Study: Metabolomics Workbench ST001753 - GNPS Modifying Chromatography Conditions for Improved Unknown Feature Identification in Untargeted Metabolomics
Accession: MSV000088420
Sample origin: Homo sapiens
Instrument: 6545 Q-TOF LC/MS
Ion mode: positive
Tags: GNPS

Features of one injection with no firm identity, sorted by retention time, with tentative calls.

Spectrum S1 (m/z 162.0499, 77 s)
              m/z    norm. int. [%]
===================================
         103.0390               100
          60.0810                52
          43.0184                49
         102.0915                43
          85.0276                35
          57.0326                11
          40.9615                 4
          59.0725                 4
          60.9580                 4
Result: Fragments with one fitting formula: 85.0276 C4H5O2+, 57.0326 C3H5O+. Commonly read as 85.0276 (the acylcarnitine marker), though other structures fit.

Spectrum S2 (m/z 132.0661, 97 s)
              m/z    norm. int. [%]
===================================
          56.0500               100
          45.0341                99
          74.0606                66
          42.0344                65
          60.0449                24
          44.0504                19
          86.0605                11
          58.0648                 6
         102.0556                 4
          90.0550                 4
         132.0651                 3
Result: Neutral losses: CH2O2 to 86.0605. Likely formula C5H9NO3 ([M+H]+, ion C5H10NO3+). A better scan would help confirm this.
Possible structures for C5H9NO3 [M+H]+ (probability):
3-(2-hydroxyethyl)-1,3-oxazolidin-5-one, O=C1CN(CCO)CO1: 0.09
2-(1,3-oxazolidin-3-yl)acetic acid, O=C(O)CN1CCOC1: 0.08
other: 0.83

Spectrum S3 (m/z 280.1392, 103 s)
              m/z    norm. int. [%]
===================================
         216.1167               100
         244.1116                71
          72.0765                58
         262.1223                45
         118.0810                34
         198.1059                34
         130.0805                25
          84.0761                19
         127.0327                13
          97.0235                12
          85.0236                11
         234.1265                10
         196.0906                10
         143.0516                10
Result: Tentative composition C11H22NO7+. Another ion of the same compound would help confirm this. Some main peaks are unassigned, so the spectrum may be mixed.

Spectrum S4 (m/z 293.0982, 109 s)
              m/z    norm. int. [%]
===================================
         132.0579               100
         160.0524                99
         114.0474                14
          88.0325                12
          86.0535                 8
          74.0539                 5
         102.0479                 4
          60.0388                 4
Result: Tentative composition C10H17N2O8+. The call may need more than this one scan.

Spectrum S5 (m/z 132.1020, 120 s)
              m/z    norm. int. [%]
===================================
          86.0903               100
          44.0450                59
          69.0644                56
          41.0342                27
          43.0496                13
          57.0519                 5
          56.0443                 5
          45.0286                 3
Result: Composition C6H14NO2+; not identified further. Some main peaks are unassigned, so the spectrum may be mixed.

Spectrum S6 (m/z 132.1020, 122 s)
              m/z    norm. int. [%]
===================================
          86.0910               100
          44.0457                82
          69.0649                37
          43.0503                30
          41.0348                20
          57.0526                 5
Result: Composition C6H14NO2+; not identified further. Some main peaks are unassigned, so the spectrum may be mixed.

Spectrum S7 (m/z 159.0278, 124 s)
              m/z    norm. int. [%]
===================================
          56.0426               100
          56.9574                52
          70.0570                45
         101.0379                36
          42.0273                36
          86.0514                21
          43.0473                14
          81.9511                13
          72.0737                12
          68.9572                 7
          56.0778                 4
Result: Tentative composition C5H4N4NaO+. Some main peaks are unassigned, so the spectrum may be mixed.

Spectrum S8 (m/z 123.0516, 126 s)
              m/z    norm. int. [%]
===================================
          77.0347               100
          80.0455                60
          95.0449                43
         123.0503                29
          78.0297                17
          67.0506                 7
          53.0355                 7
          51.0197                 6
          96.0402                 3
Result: Neutral losses: HNCO to 80.0455, CH3NO to 78.0297.

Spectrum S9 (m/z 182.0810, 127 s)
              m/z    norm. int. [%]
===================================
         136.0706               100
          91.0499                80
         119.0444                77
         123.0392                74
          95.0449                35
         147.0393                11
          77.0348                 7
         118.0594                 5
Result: Composition C9H12NO3+; not identified further. Some main peaks are unassigned, so the spectrum may be mixed.

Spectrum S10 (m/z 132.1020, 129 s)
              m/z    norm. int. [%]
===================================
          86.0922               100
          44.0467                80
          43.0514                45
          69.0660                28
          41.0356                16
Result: Composition C6H14NO2+; not identified further. Some main peaks are unassigned, so the spectrum may be mixed.

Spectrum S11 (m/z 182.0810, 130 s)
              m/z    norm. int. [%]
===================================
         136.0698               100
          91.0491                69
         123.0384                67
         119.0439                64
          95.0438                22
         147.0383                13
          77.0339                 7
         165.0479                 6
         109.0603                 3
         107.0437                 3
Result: Composition C9H12NO3+; not identified further. Some main peaks are unassigned, so the spectrum may be mixed.

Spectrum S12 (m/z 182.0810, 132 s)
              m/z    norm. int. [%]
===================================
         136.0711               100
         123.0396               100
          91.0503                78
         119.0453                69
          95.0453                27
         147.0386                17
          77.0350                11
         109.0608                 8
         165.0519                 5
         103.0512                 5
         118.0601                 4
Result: Composition C9H12NO3+; not identified further. Some main peaks are unassigned, so the spectrum may be mixed.

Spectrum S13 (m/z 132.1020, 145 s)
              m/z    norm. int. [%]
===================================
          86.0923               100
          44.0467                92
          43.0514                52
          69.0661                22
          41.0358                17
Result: Composition C6H14NO2+; not identified further. Some main peaks are unassigned, so the spectrum may be mixed.

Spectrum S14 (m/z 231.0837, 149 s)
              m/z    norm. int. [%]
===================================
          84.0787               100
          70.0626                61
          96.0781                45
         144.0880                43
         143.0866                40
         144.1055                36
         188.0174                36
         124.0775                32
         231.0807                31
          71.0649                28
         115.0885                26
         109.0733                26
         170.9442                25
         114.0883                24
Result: Unassigned.

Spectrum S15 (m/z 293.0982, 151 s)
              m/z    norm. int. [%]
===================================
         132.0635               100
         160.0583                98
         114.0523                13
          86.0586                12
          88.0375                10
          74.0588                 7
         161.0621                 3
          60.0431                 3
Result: Tentative composition C10H17N2O8+. The call may need more than this one scan.
